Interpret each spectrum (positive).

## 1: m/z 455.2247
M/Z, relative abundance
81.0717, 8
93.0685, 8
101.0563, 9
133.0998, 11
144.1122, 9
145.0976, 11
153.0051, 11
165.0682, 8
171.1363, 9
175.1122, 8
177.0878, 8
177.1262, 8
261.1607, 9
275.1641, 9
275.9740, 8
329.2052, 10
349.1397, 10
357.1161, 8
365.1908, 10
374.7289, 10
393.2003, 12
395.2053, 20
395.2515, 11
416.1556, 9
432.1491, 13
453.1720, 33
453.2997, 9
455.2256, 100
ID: Tentative composition C21H36NaO9+. Retention time: 272 s.

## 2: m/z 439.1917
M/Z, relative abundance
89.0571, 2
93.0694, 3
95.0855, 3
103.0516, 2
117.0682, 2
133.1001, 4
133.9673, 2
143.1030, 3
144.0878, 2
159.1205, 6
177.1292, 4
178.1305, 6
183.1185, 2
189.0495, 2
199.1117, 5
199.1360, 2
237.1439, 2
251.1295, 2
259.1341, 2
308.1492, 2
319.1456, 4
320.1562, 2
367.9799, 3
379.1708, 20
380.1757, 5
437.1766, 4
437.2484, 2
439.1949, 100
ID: Tentative composition C20H32NaO9+. A better scan would help confirm this. Retention time: 274 s.

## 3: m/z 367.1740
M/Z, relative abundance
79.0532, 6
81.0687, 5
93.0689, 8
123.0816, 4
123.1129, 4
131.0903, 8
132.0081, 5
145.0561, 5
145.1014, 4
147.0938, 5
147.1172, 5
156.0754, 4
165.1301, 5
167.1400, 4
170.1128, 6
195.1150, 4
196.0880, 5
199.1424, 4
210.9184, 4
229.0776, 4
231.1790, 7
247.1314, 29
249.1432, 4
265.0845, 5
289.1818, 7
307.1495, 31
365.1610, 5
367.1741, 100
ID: Tentative composition C17H28NaO7+. A better scan would help confirm this. Retention time: 268 s.
Fragment ions: m/z 367.1741 C17H28NaO7+ precursor; m/z 307.1495 C15H24NaO5+ (C2H4O2 lost); m/z 196.0880 C14H12O+•; m/z 167.1400 C9H20NaO+; m/z 147.1172 C11H15+; m/z 145.1014 C11H13+; m/z 93.0689 C7H9+; m/z 81.0687 C6H9+; m/z 79.0532 C6H7+

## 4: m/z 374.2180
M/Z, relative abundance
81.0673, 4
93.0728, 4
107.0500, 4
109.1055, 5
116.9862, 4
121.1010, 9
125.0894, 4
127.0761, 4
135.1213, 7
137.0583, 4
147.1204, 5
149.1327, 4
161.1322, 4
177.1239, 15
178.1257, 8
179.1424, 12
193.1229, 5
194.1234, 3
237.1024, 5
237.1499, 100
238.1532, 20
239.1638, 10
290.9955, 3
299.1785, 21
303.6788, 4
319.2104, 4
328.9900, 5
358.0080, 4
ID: Tentative composition C18H32NO7+. A better scan would help confirm this. Retention time: 278 s.
Fragment ions: m/z 239.1638 C14H23O3+; m/z 237.1499 C17H19N+•; m/z 193.1229 C12H17O2+; m/z 179.1424 C12H19O+; m/z 121.1010 C9H13+

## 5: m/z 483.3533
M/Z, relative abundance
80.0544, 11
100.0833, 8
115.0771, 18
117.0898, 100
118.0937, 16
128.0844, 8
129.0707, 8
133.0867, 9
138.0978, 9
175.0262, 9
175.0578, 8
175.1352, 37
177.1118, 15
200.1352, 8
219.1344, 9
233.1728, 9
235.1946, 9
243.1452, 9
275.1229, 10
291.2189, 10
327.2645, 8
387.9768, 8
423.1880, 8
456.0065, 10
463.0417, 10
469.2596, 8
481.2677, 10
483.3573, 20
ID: Likely PPG (8), CC(O)COC(C)COC(C)COC(C)COC(C)COC(C)COC(C)COC(C)CO (C24H50O9, [M+H]+). Class: Organooxygen compounds. Retention time: 265 s.
Fragment ions: m/z 483.3573 C24H51O9+ precursor; m/z 233.1728 C12H25O4+; m/z 117.0898 C6H13O2+
Possible structures for C24H50O9 [M+H]+ (probability): PPG (8), CC(O)COC(C)COC(C)COC(C)COC(C)COC(C)COC(C)COC(C)CO 83%; CC(O)COC(C)COC(C)COC(C)COCC(C)OCC(C)OCC(C)OCC(C)O 5%; none of these 12%

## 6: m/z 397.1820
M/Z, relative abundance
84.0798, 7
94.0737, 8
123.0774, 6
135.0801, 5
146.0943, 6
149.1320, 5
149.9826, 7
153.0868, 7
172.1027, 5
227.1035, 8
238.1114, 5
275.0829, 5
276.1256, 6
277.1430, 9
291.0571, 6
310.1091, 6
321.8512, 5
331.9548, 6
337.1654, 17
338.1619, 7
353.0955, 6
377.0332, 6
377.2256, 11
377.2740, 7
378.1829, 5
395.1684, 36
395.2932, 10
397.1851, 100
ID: Low-mass fragments fit 149.1320 C11H17+, 84.0798 C5H10N+. Often a marker: 84.0798 (lysine or pipecolate immonium); isomers are possible. Retention time: 271 s.

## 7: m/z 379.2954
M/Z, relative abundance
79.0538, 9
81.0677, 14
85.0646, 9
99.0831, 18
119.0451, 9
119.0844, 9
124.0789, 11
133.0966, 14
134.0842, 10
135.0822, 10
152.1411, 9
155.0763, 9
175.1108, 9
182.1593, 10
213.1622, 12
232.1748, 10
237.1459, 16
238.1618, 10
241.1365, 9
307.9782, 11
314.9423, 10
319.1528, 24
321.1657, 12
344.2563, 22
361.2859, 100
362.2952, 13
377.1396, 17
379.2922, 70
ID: Tentative composition C22H39N2O3+. Retention time: 271 s.

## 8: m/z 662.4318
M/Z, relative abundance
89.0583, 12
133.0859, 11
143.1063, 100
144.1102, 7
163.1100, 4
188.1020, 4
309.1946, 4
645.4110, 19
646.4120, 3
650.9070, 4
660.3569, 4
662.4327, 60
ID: Likely formula C30H60O14 ([M+NH4]+, ion C30H64NO14+). A better scan would help confirm this. Retention time: 266 s.
Fragment ions: m/z 662.4327 C30H64NO14+ precursor; m/z 143.1063 C8H15O2+
Possible structures for C30H60O14 [M+NH4]+ (probability): CCCCCC(=O)OCCOCCOCCOCCOCCOCCOCCOCCOCCOCCOCCOCCO 36%; CCC(C)(C)C(=O)OCCOCCOCCOCCOCCOCCOCCOCCOCCOCCOCCOCCO (in silico) 5%; none of these 59%

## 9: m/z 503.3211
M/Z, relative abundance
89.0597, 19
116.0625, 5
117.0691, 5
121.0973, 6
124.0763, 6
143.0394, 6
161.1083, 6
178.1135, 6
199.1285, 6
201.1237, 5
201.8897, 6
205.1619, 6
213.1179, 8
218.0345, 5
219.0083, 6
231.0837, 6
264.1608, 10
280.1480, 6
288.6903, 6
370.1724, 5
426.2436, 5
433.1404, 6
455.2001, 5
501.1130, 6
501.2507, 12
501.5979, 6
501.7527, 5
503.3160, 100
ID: Low-mass fragments fit 124.0763 C7H10NO+, 117.0691 C9H9+, 89.0597 C4H9O2+. Often a marker: 89.0597 (polyethylene glycol unit); isomers are possible. Retention time: 272 s.

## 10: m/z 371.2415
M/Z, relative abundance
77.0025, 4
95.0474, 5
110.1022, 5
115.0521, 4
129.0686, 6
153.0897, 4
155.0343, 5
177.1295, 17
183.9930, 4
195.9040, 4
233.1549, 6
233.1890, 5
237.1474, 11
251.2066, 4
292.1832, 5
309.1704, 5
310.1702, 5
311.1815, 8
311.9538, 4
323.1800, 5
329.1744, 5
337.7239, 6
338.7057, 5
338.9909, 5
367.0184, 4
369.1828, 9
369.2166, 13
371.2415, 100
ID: Low-mass fragments fit 155.0343 C7H7O4+. Retention time: 276 s.

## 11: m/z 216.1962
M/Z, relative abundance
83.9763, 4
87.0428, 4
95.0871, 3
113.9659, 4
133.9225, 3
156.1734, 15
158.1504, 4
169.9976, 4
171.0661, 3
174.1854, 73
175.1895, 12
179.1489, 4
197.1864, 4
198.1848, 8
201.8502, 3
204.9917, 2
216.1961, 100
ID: Likely formula C12H25NO2 ([M+H]+, ion C12H26NO2+). A better scan would help confirm this. Retention time: 271 s.
Fragment ions: m/z 216.1961 C12H26NO2+ precursor; m/z 198.1848 C12H24NO+ (H2O lost); m/z 174.1854 C10H24NO+ (C2H2O lost); m/z 156.1734 C10H22N+ (C2H4O2 lost); m/z 87.0428 C4H7O2+
Possible structures for C12H25NO2 [M+H]+ (probability): CC(=O)NCCCCCCCCCCO (in silico) 13%; CCCCCCCCN(CCO)C(C)=O (in silico) 4%; none of these 83%

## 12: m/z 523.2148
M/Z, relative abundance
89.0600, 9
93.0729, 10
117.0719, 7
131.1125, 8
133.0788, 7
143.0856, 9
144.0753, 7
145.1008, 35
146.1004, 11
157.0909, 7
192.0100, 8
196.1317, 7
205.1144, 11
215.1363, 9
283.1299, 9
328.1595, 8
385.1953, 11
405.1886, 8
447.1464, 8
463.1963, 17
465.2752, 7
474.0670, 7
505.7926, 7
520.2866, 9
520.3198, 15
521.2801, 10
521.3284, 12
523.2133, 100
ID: Tentative composition C24H36NaO11+. A better scan would help confirm this. Retention time: 269 s.

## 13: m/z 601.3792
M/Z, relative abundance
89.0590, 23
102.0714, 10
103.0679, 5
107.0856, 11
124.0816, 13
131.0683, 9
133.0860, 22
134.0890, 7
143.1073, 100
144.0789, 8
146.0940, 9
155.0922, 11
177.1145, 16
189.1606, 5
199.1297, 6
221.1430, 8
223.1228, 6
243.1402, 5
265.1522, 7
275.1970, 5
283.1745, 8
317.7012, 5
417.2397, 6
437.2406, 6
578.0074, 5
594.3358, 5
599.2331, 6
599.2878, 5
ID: Tentative composition C28H57O13+. A better scan would help confirm this. Retention time: 265 s.
Fragment ions: m/z 283.1745 C12H27O7+; m/z 143.1073 C8H15O2+; m/z 107.0856 C8H11+; m/z 89.0590 C4H9O2+

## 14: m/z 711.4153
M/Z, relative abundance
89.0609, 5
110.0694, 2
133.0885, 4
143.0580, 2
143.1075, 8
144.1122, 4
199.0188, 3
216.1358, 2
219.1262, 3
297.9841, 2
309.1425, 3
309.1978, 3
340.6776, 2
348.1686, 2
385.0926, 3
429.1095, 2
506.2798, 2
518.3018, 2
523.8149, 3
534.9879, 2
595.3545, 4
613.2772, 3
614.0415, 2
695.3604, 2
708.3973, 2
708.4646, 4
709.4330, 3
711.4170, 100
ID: Tentative composition C32H64NaO15+. This ion alone may not settle the call. Retention time: 267 s.

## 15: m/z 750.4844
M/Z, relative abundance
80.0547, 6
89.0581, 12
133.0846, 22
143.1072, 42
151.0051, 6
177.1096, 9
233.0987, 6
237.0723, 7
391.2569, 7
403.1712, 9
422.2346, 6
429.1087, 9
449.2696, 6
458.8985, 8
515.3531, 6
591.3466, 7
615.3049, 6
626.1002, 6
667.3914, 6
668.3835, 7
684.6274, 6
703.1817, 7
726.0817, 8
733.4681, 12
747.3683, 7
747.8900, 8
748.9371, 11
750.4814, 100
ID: Tentative composition C34H72NO16+. A better scan would help confirm this. Retention time: 269 s.

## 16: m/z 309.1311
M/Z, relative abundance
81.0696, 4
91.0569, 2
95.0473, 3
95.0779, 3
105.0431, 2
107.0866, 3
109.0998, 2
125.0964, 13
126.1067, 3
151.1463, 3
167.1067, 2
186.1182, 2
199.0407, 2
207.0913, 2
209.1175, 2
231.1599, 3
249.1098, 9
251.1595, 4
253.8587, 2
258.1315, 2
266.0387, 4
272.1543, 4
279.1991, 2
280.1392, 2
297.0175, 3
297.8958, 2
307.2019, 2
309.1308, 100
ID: Tentative composition C14H22NaO6+. Retention time: 274 s.

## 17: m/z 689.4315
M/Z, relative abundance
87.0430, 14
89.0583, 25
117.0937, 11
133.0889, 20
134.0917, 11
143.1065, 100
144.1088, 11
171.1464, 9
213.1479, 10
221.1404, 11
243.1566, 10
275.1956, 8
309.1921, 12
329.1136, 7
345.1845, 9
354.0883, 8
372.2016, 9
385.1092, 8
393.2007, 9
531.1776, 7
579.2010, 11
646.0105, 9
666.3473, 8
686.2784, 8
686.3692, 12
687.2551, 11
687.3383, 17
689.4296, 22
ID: Tentative composition C32H65O15+. This ion alone may not settle the call. Retention time: 268 s.

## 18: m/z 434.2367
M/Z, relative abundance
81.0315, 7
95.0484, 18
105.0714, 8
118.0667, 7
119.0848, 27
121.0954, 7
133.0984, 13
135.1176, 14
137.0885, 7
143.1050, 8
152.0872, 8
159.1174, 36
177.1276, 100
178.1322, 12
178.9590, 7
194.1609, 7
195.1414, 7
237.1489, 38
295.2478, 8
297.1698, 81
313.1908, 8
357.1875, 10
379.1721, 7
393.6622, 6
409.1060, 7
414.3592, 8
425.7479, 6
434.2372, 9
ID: Tentative composition C20H36NO9+. A better scan would help confirm this. Retention time: 275 s.
Fragment ions: m/z 434.2372 C20H36NO9+ precursor; m/z 297.1698 C16H25O5+; m/z 237.1489 C14H21O3+; m/z 177.1276 C12H17O+; m/z 159.1174 C12H15+; m/z 135.1176 C10H15+; m/z 119.0848 C9H11+; m/z 95.0484 C6H7O+

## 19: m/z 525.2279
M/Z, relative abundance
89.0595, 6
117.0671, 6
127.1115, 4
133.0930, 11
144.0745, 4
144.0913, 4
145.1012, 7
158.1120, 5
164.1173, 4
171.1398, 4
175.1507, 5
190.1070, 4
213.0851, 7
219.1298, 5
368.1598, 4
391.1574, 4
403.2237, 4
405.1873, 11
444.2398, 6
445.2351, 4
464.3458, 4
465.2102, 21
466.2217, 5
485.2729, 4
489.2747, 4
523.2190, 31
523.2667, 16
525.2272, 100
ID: Tentative composition C24H38NaO11+. A better scan would help confirm this. Retention time: 276 s.

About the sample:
Sample origin: Homo sapiens
Mass spectrometer: maXis
Study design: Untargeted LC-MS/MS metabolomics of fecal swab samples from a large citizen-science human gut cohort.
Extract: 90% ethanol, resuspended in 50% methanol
Clinical group: healthy
Material: feces
Title: AmericanGut3K dataset
